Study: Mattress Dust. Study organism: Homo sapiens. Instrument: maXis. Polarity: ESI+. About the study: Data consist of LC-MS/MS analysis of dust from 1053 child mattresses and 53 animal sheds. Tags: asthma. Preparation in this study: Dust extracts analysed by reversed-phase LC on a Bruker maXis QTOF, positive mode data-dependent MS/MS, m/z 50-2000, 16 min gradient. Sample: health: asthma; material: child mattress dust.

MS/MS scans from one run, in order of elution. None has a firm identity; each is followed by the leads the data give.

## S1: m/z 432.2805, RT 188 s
416.2495	10	C17H38NO10+ (CH4 lost)
415.2531	26	C18H39O10+ (NH3 lost)
371.2234	6	C16H35O9+ (piece *OCCOCCOCCOCCOCCOCCOCCOCCO)
327.2003	4
283.1754	5	C12H27O7+ (piece *OCCOCCOCCOCCOCCOCCO)
265.1619	5
227.1048	10	C15H15O2+
221.1351	7
195.1167	5	C15H15+
183.0721	5
178.1169	7
177.1111	76
175.0975	6	C8H15O4+
134.0879	14
133.0854	100	C6H13O3+ (piece *CCOCCOCCO)
131.0688	4	C6H11O3+
89.0590	5	C4H9O2+ (piece *CCOCCO)
Annotation: Likely Nonaethylene glycol, OCCOCCOCCOCCOCCOCCOCCOCCOCCO (C18H38O10, [M+NH4]+). Class: Organooxygen compounds.
Chance of each structure for C18H38O10 [M+NH4]+: Nonaethylene glycol, OCCOCCOCCOCCOCCOCCOCCOCCOCCO 0.90 | something else 0.10

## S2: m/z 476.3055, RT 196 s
460.2795	14	C19H42NO11+ (CH4 lost)
459.2781	22	C20H43O11+ (NH3 lost)
416.2567	4
371.2260	7	C16H35O9+ (piece *OCCOCCOCCOCCOCCOCCOCCOCCO)
353.2156	5
283.1705	6
265.1654	4
249.1166	8
239.1488	5	C10H23O6+ (piece *OCCOCCOCCOCCOCCO)
221.1372	22	C10H21O5+ (piece *CCOCCOCCOCCOCCO)
178.1120	4
177.1119	66
175.0986	7
134.0890	9
133.0856	100	C6H13O3+ (piece *CCOCCOCCO)
89.0600	4	C4H9O2+ (piece *CCOCCO)
Annotation: Likely decaethylene glycol, OCCOCCOCCOCCOCCOCCOCCOCCOCCOCCO (C20H42O11, [M+NH4]+). Class: Organooxygen compounds.
Chance of each structure for C20H42O11 [M+NH4]+: decaethylene glycol, OCCOCCOCCOCCOCCOCCOCCOCCOCCOCCO 0.86 | something else 0.14

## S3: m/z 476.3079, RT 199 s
460.2803	7	C19H42NO11+ (CH4 lost)
459.2812	17	C20H43O11+ (NH3 lost)
415.2516	4
371.2242	4
353.2164	3
265.1654	4
249.1176	16
239.1472	5	C10H23O6+ (piece *OCCOCCOCCOCCOCCO)
221.1355	11
179.1226	6
178.1131	4
177.1115	59
175.0934	5
145.0187	4
134.0893	5
133.0861	100	C6H13O3+ (piece *CCOCCOCCO)
131.0696	5	C6H11O3+
Annotation: Likely decaethylene glycol, OCCOCCOCCOCCOCCOCCOCCOCCOCCOCCO (C20H42O11, [M+NH4]+). Class: Organooxygen compounds.
Chance of each structure for C20H42O11 [M+NH4]+: decaethylene glycol, OCCOCCOCCOCCOCCOCCOCCOCCOCCOCCO 0.87 | something else 0.13

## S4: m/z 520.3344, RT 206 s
504.3081	6
503.3035	17	C22H47O12+ (NH3 lost)
415.2496	4	C18H39O10+ (piece *OCCOCCOCCOCCOCCOCCOCCOCCOCCO)
309.1902	4
283.1720	5
271.1283	12
265.1663	4	C12H25O6+ (piece *CCOCCOCCOCCOCCOCCO)
239.1481	4
221.1367	9	C10H21O5+ (piece *CCOCCOCCOCCOCCO)
178.1145	5
177.1116	52
175.0962	6	C8H15O4+
135.0984	3
134.0888	11
133.0854	100	C6H13O3+ (piece *CCOCCOCCO)
131.0695	11	C6H11O3+
89.0599	4
Annotation: Likely undecaethylene glycol, OCCOCCOCCOCCOCCOCCOCCOCCOCCOCCOCCO (C22H46O12, [M+NH4]+). Class: Organooxygen compounds. This scan alone may not settle the call.
Chance of each structure for C22H46O12 [M+NH4]+: undecaethylene glycol, OCCOCCOCCOCCOCCOCCOCCOCCOCCOCCOCCO 0.80 | something else 0.20

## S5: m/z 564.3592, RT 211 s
564.3555	4	precursor
548.3363	12
547.3312	22	C24H51O13+ (NH3 lost)
503.2978	5
459.2733	6
415.2583	5
353.2166	4
309.1877	6
293.1412	6
283.1755	4	C12H27O7+ (piece *OCCOCCOCCOCCOCCOCCO)
265.1632	7	C12H25O6+ (piece *CCOCCOCCOCCOCCOCCO)
221.1379	9	C10H21O5+ (piece *CCOCCOCCOCCOCCO)
178.1139	9
177.1111	62
175.0967	6	C8H15O4+
134.0881	8
133.0862	100	C6H13O3+ (piece *CCOCCOCCO)
131.0677	6
Annotation: Likely dodecaethylene glycol, OCCOCCOCCOCCOCCOCCOCCOCCOCCOCCOCCOCCO (C24H50O13, [M+NH4]+). Class: Organooxygen compounds.
Chance of each structure for C24H50O13 [M+NH4]+: dodecaethylene glycol, OCCOCCOCCOCCOCCOCCOCCOCCOCCOCCOCCOCCO 0.88 | something else 0.12

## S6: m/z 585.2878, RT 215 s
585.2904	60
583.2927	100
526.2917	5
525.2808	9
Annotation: Ion formula probably C24H50KO13+. Another ion of the same compound would help confirm this. Much of the strong signal is not assigned to this ion.

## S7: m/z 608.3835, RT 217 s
608.3796	12	precursor
592.3637	16
591.3574	35	C26H55O14+ (NH3 lost)
547.3228	5
503.3071	4
459.2768	4	C20H43O11+ (piece *OCCOCCOCCOCCOCCOCCOCCOCCOCCOCCO)
353.2173	6
309.1906	5	C14H29O7+ (piece *CCOCCOCCOCCOCCOCCOCCO)
283.1711	6	C19H23O2+
265.1629	9	C12H25O6+ (piece *CCOCCOCCOCCOCCOCCO)
223.1512	5	C10H23O5+ (piece *CCOCCOCCOCCOCCO)
221.1365	22	C10H21O5+ (piece *CCOCCOCCOCCOCCO)
219.1227	6	C10H19O5+
178.1157	8
177.1114	78
175.0967	10	C8H15O4+
134.0879	4
133.0859	100	C6H13O3+ (piece *CCOCCOCCO)
131.0692	4
Annotation: Likely HO-PEG13-OH, OCCOCCOCCOCCOCCOCCOCCOCCOCCOCCOCCOCCOCCO (C26H54O14, [M+NH4]+). Class: Organooxygen compounds.
Chance of each structure for C26H54O14 [M+NH4]+: HO-PEG13-OH, OCCOCCOCCOCCOCCOCCOCCOCCOCCOCCOCCOCCOCCO 0.87 | something else 0.13

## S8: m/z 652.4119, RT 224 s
652.4074	16	precursor
637.3976	5
636.3841	17	C27H58NO15+ (CH4 lost)
635.3846	25	C28H59O15+ (NH3 lost)
485.2904	4
460.2922	4
415.2485	4
397.2378	6
371.2294	5	C16H35O9+ (piece *OCCOCCOCCOCCOCCOCCOCCOCCO)
327.1991	5
309.1851	8	C21H25O2+
283.1722	4
265.1618	12	C12H25O6+ (piece *CCOCCOCCOCCOCCOCCO)
223.1481	4	C17H19+
221.1370	17	C10H21O5+ (piece *CCOCCOCCOCCOCCO)
219.1246	4
179.1277	6	C8H19O4+ (piece *CCOCCOCCOCCO)
178.1114	11
177.1113	78
175.0945	15	C8H15O4+
134.0896	6
133.0851	100	C6H13O3+ (piece *CCOCCOCCO)
131.0686	6	C6H11O3+
Annotation: Likely HO-PEG14-OH, OCCOCCOCCOCCOCCOCCOCCOCCOCCOCCOCCOCCOCCOCCO (C28H58O15, [M+NH4]+). Class: Organooxygen compounds.
Chance of each structure for C28H58O15 [M+NH4]+: HO-PEG14-OH, OCCOCCOCCOCCOCCOCCOCCOCCOCCOCCOCCOCCOCCOCCO 0.78 | something else 0.22

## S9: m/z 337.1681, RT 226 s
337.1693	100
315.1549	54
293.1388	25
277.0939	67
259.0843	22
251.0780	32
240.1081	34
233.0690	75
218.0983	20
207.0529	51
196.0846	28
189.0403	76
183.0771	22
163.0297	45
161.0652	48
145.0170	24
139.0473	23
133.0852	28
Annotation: Probably not a sample metabolite as such: calcium adduct ion, CaC17H29O4+.

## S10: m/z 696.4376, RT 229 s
696.4360	17	precursor
681.4196	6
680.4140	11	C29H62NO16+ (CH4 lost)
679.4058	42	C30H63O16+ (NH3 lost)
635.3878	6	C28H59O15+ (C2H7NO lost)
441.2647	4
397.2406	5
359.1827	4
353.2139	8
309.1870	6
265.1617	7
222.1380	4
221.1365	12	C10H21O5+
219.1209	6	C10H19O5+
179.1240	5
178.1141	10
177.1105	50
175.0969	12	C8H15O4+
159.1022	3
135.0885	3
134.0893	5
133.0852	100	C6H13O3+
131.0719	5	C6H11O3+
Annotation: [M+NH4]+ of C30H62O16; best candidate, uncertain: HO-PEG15-OH, OCCOCCOCCOCCOCCOCCOCCOCCOCCOCCOCCOCCOCCOCCOCCO. Class: Organooxygen compounds.
Chance of each structure for C30H62O16 [M+NH4]+: HO-PEG15-OH, OCCOCCOCCOCCOCCOCCOCCOCCOCCOCCOCCOCCOCCOCCOCCO 0.69 | something else 0.31

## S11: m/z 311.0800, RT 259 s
311.0780	30	precursor
246.1069	6
245.1015	17	C12H13N4O2+ (H2O2S lost)
230.0811	8
218.0214	11
173.0583	11
157.0790	8
157.0459	5
157.0108	5
156.0769	100	C6H10N3O2+ (piece *Nc1cc(OC)nc(OC)n1)
156.0103	38	C6H6NO2S+ (piece *S(=O)(=O)c1ccc(N)cc1)
155.0656	21
154.0630	17
141.0532	12
108.0445	30	C6H6NO+
92.0510	5
Annotation: Likely Sulfadimethoxine, COc1cc(NS(=O)(=O)c2ccc(N)cc2)nc(OC)n1 (C12H14N4O4S, [M+H]+). Class: Benzene and substituted derivatives.
Chance of each structure for C12H14N4O4S [M+H]+: Sulfadimethoxine, COc1cc(NS(=O)(=O)c2ccc(N)cc2)nc(OC)n1 0.78 | sulphamoprine, COc1cc(OC)nc(NS(=O)(=O)c2ccc(N)cc2)n1 0.09 | Sulfadoxine, COc1ncnc(NS(=O)(=O)c2ccc(N)cc2)c1OC 0.05 | something else 0.08

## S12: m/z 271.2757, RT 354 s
271.2735	3	precursor
254.2477	12	C16H32NO+ (NH3 lost)
241.2351	21
240.2331	100	C15H30NO+ (CH5N lost)
183.1742	10	C12H23O+ (C4H12N2 lost)
Annotation: [M+H]+ of C16H34N2O; a weak lead is N-[3-(methylamino)propyl]dodecanamide, CCCCCCCCCCCC(=O)NCCCNC or something close to it.
Chance of each structure for C16H34N2O [M+H]+: N-[3-(methylamino)propyl]dodecanamide, CCCCCCCCCCCC(=O)NCCCNC 0.66 | something else 0.34

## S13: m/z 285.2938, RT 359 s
285.2896	17	precursor
241.2357	45
240.7409	5
240.2341	100	C15H30NO+ (C2H7N lost)
183.1741	18	C12H23O+
109.1015	6	C8H13+
95.0863	4
Annotation: [M+H]+ of C17H36N2O; probably N-[3-(Dimethylamino)propyl]dodecanamide, CCCCCCCCCCCC(=O)NCCCN(C)C or a near isomer. Class: Fatty Acyls.
Chance of each structure for C17H36N2O [M+H]+: N-[3-(Dimethylamino)propyl]dodecanamide, CCCCCCCCCCCC(=O)NCCCN(C)C 0.89 | something else 0.11

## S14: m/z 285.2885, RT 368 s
285.2888	9	precursor
266.2448	6
242.2384	3
241.2337	18
240.2306	100	C15H30NO+ (C2H7N lost)
183.1721	15	C12H23O+
109.1010	4
95.0849	3
Annotation: [M+H]+ of C17H36N2O; probably N-[3-(Dimethylamino)propyl]dodecanamide, CCCCCCCCCCCC(=O)NCCCN(C)C or a near isomer. Class: Fatty Acyls.
Chance of each structure for C17H36N2O [M+H]+: N-[3-(Dimethylamino)propyl]dodecanamide, CCCCCCCCCCCC(=O)NCCCN(C)C 0.89 | something else 0.11

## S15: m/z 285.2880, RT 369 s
285.2885	9	precursor
255.2485	14
254.2454	30	C16H32NO+ (CH5N lost)
241.2341	18
240.2305	100	C15H30NO+ (C2H7N lost)
214.2169	5	C13H28NO+ (C4H9N lost)
183.1726	10	C12H23O+
109.1017	5	C8H13+
Annotation: Ion C17H37N2O+, likely [M+H]+ of C17H36N2O; structure open. This scan alone may not settle the call.
Chance of each structure for C17H36N2O [M+H]+: N-[3-(Dimethylamino)propyl]dodecanamide, CCCCCCCCCCCC(=O)NCCCN(C)C 0.28 | N-[2-(dimethylamino)ethyl]tridecanamide, CCCCCCCCCCCCC(=O)NCCN(C)C 0.16 | N-[3-(ethylamino)propyl]dodecanamide, CCCCCCCCCCCC(=O)NCCCNCC 0.09 | something else 0.47
